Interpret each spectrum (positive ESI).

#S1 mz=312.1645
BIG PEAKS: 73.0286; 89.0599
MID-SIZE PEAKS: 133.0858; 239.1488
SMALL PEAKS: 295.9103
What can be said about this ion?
No annotation. Eluted at 682 s.

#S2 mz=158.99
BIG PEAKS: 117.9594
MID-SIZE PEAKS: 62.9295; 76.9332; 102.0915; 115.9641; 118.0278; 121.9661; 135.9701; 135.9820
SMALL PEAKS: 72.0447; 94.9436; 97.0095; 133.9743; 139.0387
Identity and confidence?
Likely inorganic or metal-containing ion. Confidence 0.80. Eluted at 721 s.

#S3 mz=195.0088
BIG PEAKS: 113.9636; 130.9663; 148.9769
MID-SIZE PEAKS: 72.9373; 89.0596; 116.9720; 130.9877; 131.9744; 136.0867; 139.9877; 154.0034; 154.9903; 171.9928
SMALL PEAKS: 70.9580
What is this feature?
Likely inorganic or metal-containing ion. Confidence 0.80. Eluted at 698 s.

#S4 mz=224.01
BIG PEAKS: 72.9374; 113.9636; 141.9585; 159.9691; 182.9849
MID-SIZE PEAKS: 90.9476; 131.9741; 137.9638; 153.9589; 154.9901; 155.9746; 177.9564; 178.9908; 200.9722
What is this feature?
Likely inorganic or metal-containing ion. Confidence 0.80. Eluted at 679 s.

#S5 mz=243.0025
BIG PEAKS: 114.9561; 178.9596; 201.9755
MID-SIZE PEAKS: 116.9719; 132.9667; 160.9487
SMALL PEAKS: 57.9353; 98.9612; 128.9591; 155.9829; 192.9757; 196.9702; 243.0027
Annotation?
Likely inorganic or metal-containing ion. Confidence 0.80. Eluted at 736 s.

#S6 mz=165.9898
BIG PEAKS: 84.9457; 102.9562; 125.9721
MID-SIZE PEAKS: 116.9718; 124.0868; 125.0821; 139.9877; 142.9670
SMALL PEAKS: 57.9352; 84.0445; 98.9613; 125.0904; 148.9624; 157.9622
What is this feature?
Likely inorganic or metal-containing ion. Confidence 0.80. Eluted at 697 s.

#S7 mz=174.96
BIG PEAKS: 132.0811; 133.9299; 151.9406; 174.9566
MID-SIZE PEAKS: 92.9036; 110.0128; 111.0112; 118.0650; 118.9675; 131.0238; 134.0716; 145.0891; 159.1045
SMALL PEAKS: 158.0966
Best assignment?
Likely inorganic or metal-containing ion. Confidence 0.80. Eluted at 739 s.

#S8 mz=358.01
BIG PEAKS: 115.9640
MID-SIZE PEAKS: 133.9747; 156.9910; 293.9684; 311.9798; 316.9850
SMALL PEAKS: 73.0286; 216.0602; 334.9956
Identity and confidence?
Likely inorganic or metal-containing ion. Confidence 0.80. Eluted at 728 s.

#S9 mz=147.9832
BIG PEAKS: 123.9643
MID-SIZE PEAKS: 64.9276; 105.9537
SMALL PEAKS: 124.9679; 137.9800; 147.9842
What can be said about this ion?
Likely inorganic or metal-containing ion. Confidence 0.80. Eluted at 733 s.

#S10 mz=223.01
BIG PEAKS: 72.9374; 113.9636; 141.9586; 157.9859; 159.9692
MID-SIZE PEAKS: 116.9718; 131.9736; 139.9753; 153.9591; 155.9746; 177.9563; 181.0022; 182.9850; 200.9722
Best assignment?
Likely inorganic or metal-containing ion. Confidence 0.80. Eluted at 733 s.

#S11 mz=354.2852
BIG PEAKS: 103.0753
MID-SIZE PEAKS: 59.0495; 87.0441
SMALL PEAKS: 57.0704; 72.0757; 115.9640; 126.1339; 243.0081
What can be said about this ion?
No annotation. Eluted at 678 s.

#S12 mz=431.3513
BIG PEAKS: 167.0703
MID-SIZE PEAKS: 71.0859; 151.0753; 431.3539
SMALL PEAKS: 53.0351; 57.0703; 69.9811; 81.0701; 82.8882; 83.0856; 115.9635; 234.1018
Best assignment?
Unassigned. Eluted at 683 s.

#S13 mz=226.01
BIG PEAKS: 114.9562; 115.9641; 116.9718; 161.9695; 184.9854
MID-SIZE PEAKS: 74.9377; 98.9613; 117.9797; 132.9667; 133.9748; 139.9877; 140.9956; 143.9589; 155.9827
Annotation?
Likely inorganic or metal-containing ion. Confidence 0.80. Eluted at 720 s.

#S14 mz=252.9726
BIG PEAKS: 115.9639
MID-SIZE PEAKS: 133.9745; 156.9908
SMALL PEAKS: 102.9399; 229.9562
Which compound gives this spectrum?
Likely inorganic or metal-containing ion. Confidence 0.80. Eluted at 696 s.

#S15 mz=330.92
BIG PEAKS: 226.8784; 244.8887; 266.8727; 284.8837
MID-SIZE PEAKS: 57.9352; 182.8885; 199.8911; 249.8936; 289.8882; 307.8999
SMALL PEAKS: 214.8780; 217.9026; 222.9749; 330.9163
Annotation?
Likely inorganic or metal-containing ion. Confidence 0.80. Eluted at 687 s.

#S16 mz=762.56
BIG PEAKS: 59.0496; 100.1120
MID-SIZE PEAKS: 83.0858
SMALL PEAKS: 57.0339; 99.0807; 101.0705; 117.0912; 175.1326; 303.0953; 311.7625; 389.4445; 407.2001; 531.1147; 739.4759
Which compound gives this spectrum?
No confident match or formula. Eluted at 731 s.

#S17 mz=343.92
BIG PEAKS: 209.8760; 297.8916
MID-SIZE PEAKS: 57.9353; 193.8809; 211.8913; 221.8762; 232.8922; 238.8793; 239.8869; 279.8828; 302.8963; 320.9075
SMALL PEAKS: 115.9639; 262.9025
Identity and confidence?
Likely inorganic or metal-containing ion. Confidence 0.80. Eluted at 711 s.

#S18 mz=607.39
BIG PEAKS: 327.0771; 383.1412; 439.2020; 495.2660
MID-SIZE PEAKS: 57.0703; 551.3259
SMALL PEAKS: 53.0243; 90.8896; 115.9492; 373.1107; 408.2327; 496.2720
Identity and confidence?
No annotation. Eluted at 730 s.

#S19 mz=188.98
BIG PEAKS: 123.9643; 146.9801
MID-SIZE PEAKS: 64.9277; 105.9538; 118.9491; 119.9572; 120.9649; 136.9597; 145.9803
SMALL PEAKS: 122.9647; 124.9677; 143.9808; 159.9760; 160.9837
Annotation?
Likely inorganic or metal-containing ion. Confidence 0.80. Eluted at 725 s.

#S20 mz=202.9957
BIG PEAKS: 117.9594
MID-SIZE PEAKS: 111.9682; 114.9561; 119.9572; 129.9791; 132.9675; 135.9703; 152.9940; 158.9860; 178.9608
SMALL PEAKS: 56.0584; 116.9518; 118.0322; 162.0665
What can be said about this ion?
Likely inorganic or metal-containing ion. Confidence 0.80. Eluted at 687 s.

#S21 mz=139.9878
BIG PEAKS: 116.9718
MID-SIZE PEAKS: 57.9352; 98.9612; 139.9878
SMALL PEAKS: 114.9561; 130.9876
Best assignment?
Likely inorganic or metal-containing ion. Confidence 0.80. Eluted at 732 s.

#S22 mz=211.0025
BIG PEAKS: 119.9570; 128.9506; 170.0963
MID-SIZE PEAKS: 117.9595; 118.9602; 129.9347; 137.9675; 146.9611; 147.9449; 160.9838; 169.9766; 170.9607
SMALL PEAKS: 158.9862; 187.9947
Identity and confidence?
Likely inorganic or metal-containing ion. Confidence 0.80. Eluted at 665 s.

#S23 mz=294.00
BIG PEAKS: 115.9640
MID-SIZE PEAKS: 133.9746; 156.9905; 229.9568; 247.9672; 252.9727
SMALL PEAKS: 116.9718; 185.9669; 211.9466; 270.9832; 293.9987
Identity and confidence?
Likely inorganic or metal-containing ion. Confidence 0.80. Eluted at 734 s.

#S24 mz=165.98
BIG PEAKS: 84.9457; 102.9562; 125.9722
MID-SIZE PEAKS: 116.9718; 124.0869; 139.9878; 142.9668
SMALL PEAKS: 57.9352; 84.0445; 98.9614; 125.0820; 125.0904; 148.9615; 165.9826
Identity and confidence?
Likely inorganic or metal-containing ion. Confidence 0.80. Eluted at 690 s.

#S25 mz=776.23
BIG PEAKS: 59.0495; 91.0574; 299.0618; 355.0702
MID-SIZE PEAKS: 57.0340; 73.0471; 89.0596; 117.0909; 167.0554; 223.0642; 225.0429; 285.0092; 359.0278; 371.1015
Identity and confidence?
Likely siloxane background ion. Confidence 0.95. Eluted at 671 s.

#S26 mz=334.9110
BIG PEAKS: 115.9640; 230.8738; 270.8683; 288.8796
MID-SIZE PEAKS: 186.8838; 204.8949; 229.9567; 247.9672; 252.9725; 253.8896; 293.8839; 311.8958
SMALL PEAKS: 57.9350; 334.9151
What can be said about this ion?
Likely inorganic or metal-containing ion. Confidence 0.80. Eluted at 707 s.

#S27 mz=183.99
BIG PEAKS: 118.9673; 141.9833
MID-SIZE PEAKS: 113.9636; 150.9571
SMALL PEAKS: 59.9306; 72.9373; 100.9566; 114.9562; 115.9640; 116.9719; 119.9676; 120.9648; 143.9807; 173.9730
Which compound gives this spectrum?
Likely inorganic or metal-containing ion. Confidence 0.80. Eluted at 667 s.

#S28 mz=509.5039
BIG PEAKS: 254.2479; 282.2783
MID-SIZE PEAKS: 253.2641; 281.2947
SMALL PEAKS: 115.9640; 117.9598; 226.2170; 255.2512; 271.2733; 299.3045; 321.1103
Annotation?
Not annotated. Eluted at 719 s.

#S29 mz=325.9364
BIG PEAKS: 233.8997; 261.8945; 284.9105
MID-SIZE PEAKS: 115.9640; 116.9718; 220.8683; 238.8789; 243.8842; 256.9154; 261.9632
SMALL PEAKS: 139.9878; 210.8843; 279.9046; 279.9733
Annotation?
Likely inorganic or metal-containing ion. Confidence 0.80. Eluted at 722 s.

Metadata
Instrument: Q Exactive
Run type: blank
Method: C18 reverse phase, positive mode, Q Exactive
Dataset: ONR Primary - plasma
MassIVE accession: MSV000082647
